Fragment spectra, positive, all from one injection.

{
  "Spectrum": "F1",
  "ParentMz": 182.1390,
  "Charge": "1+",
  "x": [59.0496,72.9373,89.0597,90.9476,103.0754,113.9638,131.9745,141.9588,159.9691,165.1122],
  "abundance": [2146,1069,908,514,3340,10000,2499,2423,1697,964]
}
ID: Ion C7H20NO4+, likely [M+NH4]+ of C7H16O4; structure open. Some main peaks are unassigned, so the spectrum may be mixed. Observed at 0.7 min.

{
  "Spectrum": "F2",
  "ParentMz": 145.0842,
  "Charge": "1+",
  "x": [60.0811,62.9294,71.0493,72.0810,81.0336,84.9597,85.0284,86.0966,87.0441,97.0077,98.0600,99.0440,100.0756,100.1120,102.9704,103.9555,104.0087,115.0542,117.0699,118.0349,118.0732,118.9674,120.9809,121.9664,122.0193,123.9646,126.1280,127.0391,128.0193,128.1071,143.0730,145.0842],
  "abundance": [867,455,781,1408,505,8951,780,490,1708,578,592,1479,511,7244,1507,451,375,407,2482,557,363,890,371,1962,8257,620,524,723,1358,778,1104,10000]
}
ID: Small ions: 100.0756 C5H10NO+, 99.0440 C5H7O2+, 98.0600 C5H8NO+, 87.0441 C4H7O2+, 85.0284 C4H5O2+, 72.0810 C4H10N+, 71.0493 C4H7O+. Observed at 1.3 min.

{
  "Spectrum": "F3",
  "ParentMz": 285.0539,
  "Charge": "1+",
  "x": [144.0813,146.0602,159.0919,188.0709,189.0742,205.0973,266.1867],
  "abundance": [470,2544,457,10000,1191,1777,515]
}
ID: Tentatively 3-(1H-indol-3-yl)-2-(sulfoamino)propanoic acid, O=C(O)C(Cc1c[nH]c2ccccc12)NS(=O)(=O)O (C11H12N2O5S, [M+H]+). Confidence 0.70. Observed at 0.7 min.
Ranked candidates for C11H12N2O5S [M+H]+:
3-(1H-indol-3-yl)-2-(sulfoamino)propanoic acid, O=C(O)C(Cc1c[nH]c2ccccc12)NS(=O)(=O)O: 0.70
none of these: 0.30
Annotated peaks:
205.0973: C11H13N2O2+ (loss of SO3)
188.0709: C11H10NO2+ (loss of H3NO3S)
159.0919: C10H11N2+
146.0602: C9H8NO+
144.0813: C10H10N+

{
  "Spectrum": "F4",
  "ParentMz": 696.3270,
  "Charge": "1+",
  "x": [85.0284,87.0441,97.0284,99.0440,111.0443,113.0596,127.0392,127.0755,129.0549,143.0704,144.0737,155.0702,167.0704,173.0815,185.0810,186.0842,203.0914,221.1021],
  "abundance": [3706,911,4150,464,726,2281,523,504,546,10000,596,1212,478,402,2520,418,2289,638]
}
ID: Ion C27H54NO19+, likely [M+NH4]+ of C27H50O19; structure open. Confidence 0.80. Observed at 0.9 min.
Annotated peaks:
221.1021: C9H17O6+
203.0914: C9H15O5+
185.0810: C9H13O4+
173.0815: C8H13O4+
167.0704: C9H11O3+
155.0702: C8H11O3+
143.0704: C7H11O3+
129.0549: C6H9O3+
127.0755: C7H11O2+
127.0392: C6H7O3+
113.0596: C6H9O2+
111.0443: C6H7O2+
99.0440: C5H7O2+
97.0284: C5H5O2+
87.0441: C4H7O2+
85.0284: C4H5O2+

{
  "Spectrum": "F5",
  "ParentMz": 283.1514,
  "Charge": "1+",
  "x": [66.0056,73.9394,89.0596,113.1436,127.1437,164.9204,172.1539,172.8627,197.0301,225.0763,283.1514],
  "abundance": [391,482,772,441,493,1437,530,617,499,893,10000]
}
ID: Tentative composition C13H24NaO5+. The call may need more than this one scan. Observed at 1.4 min.

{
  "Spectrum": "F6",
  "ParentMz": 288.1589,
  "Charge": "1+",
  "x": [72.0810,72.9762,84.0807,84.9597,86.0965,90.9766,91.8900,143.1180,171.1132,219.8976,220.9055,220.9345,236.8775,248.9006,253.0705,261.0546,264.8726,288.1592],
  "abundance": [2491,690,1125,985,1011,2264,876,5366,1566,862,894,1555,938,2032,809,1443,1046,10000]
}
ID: Tentative composition C17H22NO3+. This ion alone may not settle the call. Some main peaks are unassigned, so the spectrum may be mixed. Observed at 1.0 min.

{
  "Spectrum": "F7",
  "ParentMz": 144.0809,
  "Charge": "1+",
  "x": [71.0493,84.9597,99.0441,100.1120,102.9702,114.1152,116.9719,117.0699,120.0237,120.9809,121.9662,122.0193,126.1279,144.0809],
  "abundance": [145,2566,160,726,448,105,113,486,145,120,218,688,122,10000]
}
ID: Tentative composition C10H10N+. The call may need more than this one scan. Observed at 1.3 min.

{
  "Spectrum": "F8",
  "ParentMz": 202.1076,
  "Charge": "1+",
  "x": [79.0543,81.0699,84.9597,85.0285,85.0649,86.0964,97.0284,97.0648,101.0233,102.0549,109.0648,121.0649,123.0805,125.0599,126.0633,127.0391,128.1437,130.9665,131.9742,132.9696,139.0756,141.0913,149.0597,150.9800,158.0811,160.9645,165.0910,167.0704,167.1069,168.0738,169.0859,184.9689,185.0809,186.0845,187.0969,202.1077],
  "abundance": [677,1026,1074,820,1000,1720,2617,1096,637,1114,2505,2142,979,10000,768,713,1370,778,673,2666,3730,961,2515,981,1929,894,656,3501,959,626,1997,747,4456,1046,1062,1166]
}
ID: Ion C9H16NO4+, likely [M+NH4]+ of C9H12O4; structure open. Confidence 0.85. Observed at 1.0 min.
Ranked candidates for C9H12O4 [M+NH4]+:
CC1(C2CCC(=O)O2)CCC(=O)O1 (in silico): 0.11
none of these: 0.89
Annotated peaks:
202.1077: precursor
185.0809: C9H13O4+ (loss of NH3)
167.0704: C9H11O3+ (loss of H2O + NH3)
158.0811: C7H12NO3+ (loss of C2H4O)
149.0597: C9H9O2+ (loss of 2 H2O + NH3)
141.0913: C8H13O2+ (loss of CH3NO2)
139.0756: C8H11O2+ (loss of CH5NO2)
127.0391: C6H7O3+ (loss of C3H9NO)
125.0599: C7H9O2+ (loss of C2H7NO2)
123.0805: C8H11O+ (loss of CH5NO3)
121.0649: C8H9O+ (loss of CH7NO3)
109.0648: C7H9O+ (loss of C2H7NO3)
101.0233: C4H5O3+
97.0648: C6H9O+
97.0284: C5H5O2+
85.0649: C5H9O+
85.0285: C4H5O2+
81.0699: C6H9+
79.0543: C6H7+

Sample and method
Sample origin: Homo sapiens
Mass spectrometer: Q Exactive
This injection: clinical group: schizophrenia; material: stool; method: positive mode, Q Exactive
Dataset: Schizophrenia and aging study
Tags: Metabolomics, Stool, LC/MS
